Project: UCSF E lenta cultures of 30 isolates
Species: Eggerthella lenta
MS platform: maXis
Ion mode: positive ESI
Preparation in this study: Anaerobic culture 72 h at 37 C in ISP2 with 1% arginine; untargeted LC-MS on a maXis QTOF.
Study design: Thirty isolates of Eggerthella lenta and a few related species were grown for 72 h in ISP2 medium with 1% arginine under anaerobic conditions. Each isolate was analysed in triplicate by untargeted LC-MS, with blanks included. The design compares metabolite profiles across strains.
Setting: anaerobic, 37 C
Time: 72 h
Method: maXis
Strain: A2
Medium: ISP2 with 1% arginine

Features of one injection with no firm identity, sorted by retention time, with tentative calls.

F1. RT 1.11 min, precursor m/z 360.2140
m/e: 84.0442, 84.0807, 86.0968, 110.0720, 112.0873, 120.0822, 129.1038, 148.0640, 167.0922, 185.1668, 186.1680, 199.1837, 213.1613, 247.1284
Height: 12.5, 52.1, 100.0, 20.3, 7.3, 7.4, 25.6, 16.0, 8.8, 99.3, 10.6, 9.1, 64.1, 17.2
Tentatively Ile-Val-Glu, CCC(C)C(N)C(=O)NC(C(=O)NC(CCC(=O)O)C(=O)O)C(C)C or a related isomer (C16H29N3O6, [M+H]+).
Peaks: 84.0442 = C4H6NO+; 84.0807 = C5H10N+; 86.0968 = C5H12N+; 110.0720 = C5H8N3+; 112.0873 = C5H10N3+; 148.0640 = C8H8N2O+•; 167.0922 = C6H15O5+ (loss of C10H15N3O); 213.1613 = C11H21N2O2+ (loss of C5H9NO4); 247.1284 = C10H19N2O5+ (loss of C6H11NO)
Structure candidates for C16H29N3O6 [M+H]+, most likely first: Leu-Val-Glu, CC(C)CC(N)C(=O)NC(C(=O)NC(CCC(=O)O)C(=O)O)C(C)C 0.18; Ile-Val-Glu, CCC(C)C(N)C(=O)NC(C(=O)NC(CCC(=O)O)C(=O)O)C(C)C 0.09; Val-Leu-Glu, CC(C)CC(NC(=O)C(N)C(C)C)C(=O)NC(CCC(=O)O)C(=O)O 0.04; something else 0.69

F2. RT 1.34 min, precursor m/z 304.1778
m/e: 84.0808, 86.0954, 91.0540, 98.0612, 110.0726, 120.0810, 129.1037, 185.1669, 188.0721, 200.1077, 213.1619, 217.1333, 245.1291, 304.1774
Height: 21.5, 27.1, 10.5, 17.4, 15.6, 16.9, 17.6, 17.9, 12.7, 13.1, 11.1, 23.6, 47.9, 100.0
Tentatively N=C(N)NCCCC1NC(=O)C(Cc2ccccc2)NC1=O or a related isomer (C15H21N5O2, [M+H]+).
Peaks: 84.0808 = C5H10N+; 91.0540 = C7H7+; 98.0612 = C5H8NO+; 120.0810 = C8H10N+ (loss of C7H12N4O2); 188.0721 = C11H10NO2+ (loss of C4H12N4); 200.1077 = C13H14NO+ (loss of C2H8N4O); 217.1333 = C13H17N2O+ (loss of C2H5N3O); 245.1291 = C14H17N2O2+ (loss of CH5N3); 304.1774 = C15H22N5O2+ (precursor)
Structure candidates for C15H21N5O2 [M+H]+, most likely first: N=C(N)NCCCC1NC(=O)C(Cc2ccccc2)NC1=O 0.64; something else 0.36

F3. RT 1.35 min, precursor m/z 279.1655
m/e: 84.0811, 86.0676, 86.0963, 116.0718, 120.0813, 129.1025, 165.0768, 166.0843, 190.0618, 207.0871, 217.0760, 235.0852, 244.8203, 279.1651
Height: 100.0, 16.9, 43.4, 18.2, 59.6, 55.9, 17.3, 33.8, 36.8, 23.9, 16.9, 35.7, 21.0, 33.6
By mass alone: 120.0813 C8H10N+, 86.0963 C5H12N+, 84.0811 C5H10N+.

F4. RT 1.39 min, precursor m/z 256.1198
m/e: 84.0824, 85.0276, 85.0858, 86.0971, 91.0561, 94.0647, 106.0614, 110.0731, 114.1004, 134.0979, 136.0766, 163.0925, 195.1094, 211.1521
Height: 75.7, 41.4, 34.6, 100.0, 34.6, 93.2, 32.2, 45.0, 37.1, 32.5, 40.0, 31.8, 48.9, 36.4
Ion formula probably C12H18NO5+. This scan alone may not settle the call.

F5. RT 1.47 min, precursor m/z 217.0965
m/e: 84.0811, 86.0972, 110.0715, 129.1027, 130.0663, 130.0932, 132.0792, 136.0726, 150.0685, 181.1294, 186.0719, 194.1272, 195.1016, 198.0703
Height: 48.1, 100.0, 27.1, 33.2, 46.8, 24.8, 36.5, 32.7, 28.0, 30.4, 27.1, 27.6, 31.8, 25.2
Ion formula probably C10H14N2NaO2+. This ion alone may not settle the call.

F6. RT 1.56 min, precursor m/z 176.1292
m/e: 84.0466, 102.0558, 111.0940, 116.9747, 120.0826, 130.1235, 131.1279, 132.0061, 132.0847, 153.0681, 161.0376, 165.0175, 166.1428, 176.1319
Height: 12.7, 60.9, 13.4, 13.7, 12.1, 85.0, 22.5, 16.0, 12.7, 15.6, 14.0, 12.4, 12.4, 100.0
Losses from the precursor: CH2O2 to 130.1235. By mass alone: 130.1235 C7H16NO+, 102.0558 C4H8NO2+. Tentative formulas, best first: C8H18NO3+ 0.17.

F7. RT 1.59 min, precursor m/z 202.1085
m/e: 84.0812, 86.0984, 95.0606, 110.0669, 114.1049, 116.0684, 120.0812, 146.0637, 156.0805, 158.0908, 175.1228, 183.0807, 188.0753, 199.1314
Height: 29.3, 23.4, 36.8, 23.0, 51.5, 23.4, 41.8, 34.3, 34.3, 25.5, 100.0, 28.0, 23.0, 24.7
By mass alone: 156.0805 C11H10N+, 95.0606 C5H7N2+, 84.0812 C5H10N+.

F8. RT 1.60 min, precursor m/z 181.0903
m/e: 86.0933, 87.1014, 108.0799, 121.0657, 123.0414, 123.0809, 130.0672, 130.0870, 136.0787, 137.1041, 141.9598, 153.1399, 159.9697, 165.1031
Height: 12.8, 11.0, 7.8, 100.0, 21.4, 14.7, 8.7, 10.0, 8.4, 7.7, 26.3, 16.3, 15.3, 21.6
Unassigned.

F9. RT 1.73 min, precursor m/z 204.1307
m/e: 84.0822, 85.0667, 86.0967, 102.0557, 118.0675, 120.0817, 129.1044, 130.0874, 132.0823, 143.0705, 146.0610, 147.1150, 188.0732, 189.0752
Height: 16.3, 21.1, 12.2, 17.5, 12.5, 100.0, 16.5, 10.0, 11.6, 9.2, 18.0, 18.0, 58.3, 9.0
No confident match or formula.

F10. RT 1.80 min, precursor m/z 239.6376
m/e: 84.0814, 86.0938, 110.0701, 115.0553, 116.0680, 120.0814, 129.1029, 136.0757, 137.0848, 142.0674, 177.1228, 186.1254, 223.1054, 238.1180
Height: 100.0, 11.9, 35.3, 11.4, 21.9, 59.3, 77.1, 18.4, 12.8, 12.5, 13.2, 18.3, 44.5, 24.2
Unassigned.

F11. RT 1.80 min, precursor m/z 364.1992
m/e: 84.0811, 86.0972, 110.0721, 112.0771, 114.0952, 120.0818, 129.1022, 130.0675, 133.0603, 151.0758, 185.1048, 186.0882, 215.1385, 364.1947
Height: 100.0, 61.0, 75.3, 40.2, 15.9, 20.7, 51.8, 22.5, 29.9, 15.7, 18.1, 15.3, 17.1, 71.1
By mass alone: 120.0818 C8H10N+, 86.0972 C5H12N+, 84.0811 C5H10N+.

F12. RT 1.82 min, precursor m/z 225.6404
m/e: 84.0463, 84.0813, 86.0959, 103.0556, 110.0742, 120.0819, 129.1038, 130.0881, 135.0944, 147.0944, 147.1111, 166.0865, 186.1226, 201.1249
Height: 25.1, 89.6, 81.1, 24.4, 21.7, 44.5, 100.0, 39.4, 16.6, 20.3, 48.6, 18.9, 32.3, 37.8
No annotation.

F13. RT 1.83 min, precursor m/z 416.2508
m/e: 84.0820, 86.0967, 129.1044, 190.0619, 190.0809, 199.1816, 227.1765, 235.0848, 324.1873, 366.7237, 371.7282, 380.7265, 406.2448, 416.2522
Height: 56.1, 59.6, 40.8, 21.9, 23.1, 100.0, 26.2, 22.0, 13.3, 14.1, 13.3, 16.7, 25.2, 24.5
By mass alone: 86.0967 C5H12N+, 84.0820 C5H10N+.

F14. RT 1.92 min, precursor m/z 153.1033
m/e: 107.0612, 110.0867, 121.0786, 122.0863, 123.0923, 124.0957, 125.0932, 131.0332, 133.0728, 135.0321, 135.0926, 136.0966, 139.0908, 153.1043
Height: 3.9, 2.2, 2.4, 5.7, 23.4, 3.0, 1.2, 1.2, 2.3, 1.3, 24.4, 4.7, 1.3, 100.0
Losses from the precursor: H2O to 135.0926, CH2O to 123.0923, C2H6O to 107.0612. Tentative formulas, best first: C8H13N2O+ 0.67. Under C8H13N2O+: fragment formulas: 135.0926 C8H11N2+, 123.0923 C7H11N2+, 107.0612 C6H7N2+.

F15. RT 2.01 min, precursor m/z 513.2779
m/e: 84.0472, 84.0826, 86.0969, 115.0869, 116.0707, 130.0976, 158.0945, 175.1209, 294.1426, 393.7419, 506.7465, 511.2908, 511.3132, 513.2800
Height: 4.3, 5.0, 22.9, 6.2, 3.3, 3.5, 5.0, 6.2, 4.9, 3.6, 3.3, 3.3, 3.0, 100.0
By mass alone: 116.0707 C5H10NO2+, 115.0869 C5H11N2O+, 86.0969 C5H12N+.

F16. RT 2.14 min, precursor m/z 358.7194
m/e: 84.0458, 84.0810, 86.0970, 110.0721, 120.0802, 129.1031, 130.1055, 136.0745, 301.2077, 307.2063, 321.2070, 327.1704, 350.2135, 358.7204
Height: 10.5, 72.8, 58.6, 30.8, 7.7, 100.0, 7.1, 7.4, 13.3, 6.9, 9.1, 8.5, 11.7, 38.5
By mass alone: 129.1031 C6H13N2O+, 120.0802 C8H10N+, 86.0970 C5H12N+, 84.0810 C5H10N+.

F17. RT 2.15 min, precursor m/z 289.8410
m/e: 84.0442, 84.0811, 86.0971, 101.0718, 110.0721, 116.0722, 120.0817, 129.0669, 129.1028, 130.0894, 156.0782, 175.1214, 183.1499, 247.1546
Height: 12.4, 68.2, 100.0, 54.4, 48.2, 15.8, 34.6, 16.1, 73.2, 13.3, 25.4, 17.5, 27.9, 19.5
By mass alone: 86.0971 C5H12N+, 84.0811 C5H10N+, 84.0442 C4H6NO+.

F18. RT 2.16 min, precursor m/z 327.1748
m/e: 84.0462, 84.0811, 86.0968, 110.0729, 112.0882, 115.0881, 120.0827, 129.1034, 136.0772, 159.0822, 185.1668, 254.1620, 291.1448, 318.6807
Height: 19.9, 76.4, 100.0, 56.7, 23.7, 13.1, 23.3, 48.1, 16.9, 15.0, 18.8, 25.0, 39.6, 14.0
By mass alone: 129.1034 C6H13N2O+, 86.0968 C5H12N+, 84.0811 C5H10N+.

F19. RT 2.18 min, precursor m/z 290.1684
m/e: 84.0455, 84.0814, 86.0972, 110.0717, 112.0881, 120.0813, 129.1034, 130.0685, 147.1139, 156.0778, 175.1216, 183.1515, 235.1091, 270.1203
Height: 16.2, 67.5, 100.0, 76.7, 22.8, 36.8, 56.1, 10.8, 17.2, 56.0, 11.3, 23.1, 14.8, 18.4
Tentative formulas, best first: C16H21FN3O+ 0.73; C14H25N3NaS+ 0.27. Top candidate: [M+H]+ of C16H20FN3O. Under C16H21FN3O+: fragments: 129.1034 C6H13N2O+, 112.0881 C5H10N3+, 86.0972 C5H12N+, 84.0814 C5H10N+, 84.0455 C4H6NO+.

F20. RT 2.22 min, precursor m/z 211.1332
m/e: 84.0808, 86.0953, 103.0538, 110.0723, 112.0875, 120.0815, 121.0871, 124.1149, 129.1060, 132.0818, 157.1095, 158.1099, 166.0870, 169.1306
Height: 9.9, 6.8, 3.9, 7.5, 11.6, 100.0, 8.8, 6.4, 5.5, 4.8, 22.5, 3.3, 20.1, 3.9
Not annotated.

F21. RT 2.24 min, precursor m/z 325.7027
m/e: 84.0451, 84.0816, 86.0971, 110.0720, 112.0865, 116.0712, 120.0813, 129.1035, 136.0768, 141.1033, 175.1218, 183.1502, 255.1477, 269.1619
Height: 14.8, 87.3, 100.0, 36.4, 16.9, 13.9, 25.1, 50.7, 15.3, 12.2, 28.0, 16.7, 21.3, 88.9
By mass alone: 120.0813 C8H10N+, 116.0712 C5H10NO2+, 112.0865 C5H10N3+, 86.0971 C5H12N+, 84.0816 C5H10N+, 84.0451 C4H6NO+.

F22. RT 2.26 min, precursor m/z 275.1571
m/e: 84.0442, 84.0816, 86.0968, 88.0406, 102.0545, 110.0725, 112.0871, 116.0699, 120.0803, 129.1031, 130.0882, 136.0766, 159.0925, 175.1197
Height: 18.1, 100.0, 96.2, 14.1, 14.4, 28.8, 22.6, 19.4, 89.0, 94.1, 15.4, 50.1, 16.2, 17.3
By mass alone: 120.0803 C8H10N+, 86.0968 C5H12N+, 84.0816 C5H10N+.

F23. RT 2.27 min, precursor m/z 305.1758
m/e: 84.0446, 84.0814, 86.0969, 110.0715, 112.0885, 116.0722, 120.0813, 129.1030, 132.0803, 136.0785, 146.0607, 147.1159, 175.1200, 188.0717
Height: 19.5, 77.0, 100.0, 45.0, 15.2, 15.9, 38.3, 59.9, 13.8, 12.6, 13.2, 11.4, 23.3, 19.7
By mass alone: 132.0803 C9H10N+, 129.1030 C6H13N2O+, 120.0813 C8H10N+, 86.0969 C5H12N+, 84.0814 C5H10N+, 84.0446 C4H6NO+.

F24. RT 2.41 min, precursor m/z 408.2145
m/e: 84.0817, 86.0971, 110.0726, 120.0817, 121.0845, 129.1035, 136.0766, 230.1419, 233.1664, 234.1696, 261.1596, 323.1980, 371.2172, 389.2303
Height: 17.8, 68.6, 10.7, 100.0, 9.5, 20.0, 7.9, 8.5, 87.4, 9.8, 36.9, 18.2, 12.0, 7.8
Ion C20H30N3O6+, likely [M+H]+ of C20H29N3O6; structure open. Likely class: Polypeptides.
Peaks: 84.0817 = C5H10N+; 86.0971 = C5H12N+; 120.0817 = C8H10N+; 129.1035 = C6H13N2O+; 136.0766 = C8H10NO+; 233.1664 = C14H21N2O+ (loss of C6H9NO5); 261.1596 = C15H21N2O2+ (loss of C5H9NO4); 323.1980 = C17H27N2O4+ (loss of C3H3NO2)
Structure candidates for C20H29N3O6 [M+H]+, most likely first: Leu-Phe-Glu, CC(C)CC(N)C(=O)NC(Cc1ccccc1)C(=O)NC(CCC(=O)O)C(=O)O 0.28; Ile-Phe-Glu, CCC(C)C(N)C(=O)NC(Cc1ccccc1)C(=O)NC(CCC(=O)O)C(=O)O 0.17; something else 0.55

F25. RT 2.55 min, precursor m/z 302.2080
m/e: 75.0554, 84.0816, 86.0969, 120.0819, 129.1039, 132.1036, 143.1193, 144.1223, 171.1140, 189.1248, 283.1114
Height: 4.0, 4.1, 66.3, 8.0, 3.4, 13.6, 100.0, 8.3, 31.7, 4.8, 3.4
The ion is C14H28N3O4+. This scan alone may not settle the call.

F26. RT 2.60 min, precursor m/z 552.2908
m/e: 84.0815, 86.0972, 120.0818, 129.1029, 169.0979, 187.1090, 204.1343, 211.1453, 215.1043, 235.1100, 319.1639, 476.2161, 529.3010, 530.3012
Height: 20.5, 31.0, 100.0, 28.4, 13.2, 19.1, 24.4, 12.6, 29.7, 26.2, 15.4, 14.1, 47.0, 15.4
By mass alone: 129.1029 C6H13N2O+, 120.0818 C8H10N+, 86.0972 C5H12N+, 84.0815 C5H10N+.

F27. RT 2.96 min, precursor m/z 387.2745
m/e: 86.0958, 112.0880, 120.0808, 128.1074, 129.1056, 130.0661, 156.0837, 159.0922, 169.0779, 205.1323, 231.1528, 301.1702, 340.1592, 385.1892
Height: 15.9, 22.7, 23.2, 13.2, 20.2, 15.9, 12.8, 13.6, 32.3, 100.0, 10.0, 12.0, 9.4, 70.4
By mass alone: 159.0922 C10H11N2+, 130.0661 C9H8N+, 120.0808 C8H10N+, 86.0958 C5H12N+.

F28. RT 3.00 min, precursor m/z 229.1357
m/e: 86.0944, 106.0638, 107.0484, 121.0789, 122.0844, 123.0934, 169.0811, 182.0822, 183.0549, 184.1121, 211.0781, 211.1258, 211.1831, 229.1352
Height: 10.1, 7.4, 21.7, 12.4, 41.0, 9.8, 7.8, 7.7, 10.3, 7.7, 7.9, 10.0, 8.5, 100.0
Losses from the precursor: H2O to 211.1258.

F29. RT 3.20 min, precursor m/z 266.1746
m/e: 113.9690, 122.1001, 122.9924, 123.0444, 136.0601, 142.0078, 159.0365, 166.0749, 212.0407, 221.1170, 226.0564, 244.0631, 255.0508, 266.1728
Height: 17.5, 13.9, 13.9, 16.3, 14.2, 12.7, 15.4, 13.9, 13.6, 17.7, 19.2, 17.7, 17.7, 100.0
Ion formula probably C13H25NNaO3+. This ion alone may not settle the call.
